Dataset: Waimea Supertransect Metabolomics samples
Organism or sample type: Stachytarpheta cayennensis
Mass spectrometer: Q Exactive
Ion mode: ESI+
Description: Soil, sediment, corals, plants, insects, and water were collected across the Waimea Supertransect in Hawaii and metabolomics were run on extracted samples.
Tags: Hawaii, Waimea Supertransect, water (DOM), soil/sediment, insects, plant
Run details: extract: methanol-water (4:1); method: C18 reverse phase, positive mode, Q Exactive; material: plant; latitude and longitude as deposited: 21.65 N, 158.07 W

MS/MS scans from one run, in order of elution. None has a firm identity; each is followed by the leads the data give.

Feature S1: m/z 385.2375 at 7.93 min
81.0705 (16, C6H9+), 95.0861 (26, C7H11+), 109.1016 (15, C8H13+), 137.1326 (25, C10H17+), 163.0392 (29, C9H7O3+), 175.0753 (13, C11H11O2+), 177.1640 (17, C13H21+), 195.0654 (100, C10H11O4+), 201.0909 (21, C13H13O2+), 203.0703 (11, C12H11O3+), 229.0865 (14, C14H13O3+), 233.0810 (23, C13H13O4+), 235.0967 (62, C13H15O4+), 249.1124 (11, C14H17O4+), 261.1121 (42, C15H17O4+), 325.2167 (23, C22H29O2+ loss of C2H4O2), 353.2118 (13, C23H29O3+ loss of CH4O), 385.2370 (17, C24H33O4+ precursor)
-> Best ion formula, uncertain: C24H33O4+.
Ranked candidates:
CC(=O)Oc1cc(C)c(O)c2c1C=CC(C)(CCC=C(C)CCC=C(C)C)O2 as [M+H]+: 0.11
COc1cc(OC(C)=O)cc2c1OC(C)(CCC1=C(C)CCCC1(C)C)C=C2 as [M+H]+: 0.09
COC(=O)c1c(C)cc2c(c1O)C=CC(C)(CCC=C(C)CCC=C(C)C)O2 as [M+H]+ (in silico): 0.05
Polyfibrospongol b, C=C1CCCC2C1(C)CCC(C)C2(CO)Cc1cc(C(=O)OC)cc(OC)c1O as [M+H-H2O]+: 0.04
something else: 0.71

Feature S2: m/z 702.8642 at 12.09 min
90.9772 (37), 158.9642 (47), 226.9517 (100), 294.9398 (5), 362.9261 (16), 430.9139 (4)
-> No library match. Candidate ion formulas, none certain: C16H10NaO24P2S+ (100% of fragment height).

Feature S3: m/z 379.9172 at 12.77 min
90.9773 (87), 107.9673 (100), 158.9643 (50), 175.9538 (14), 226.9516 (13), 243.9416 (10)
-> Reads as inorganic or metal-containing ion.
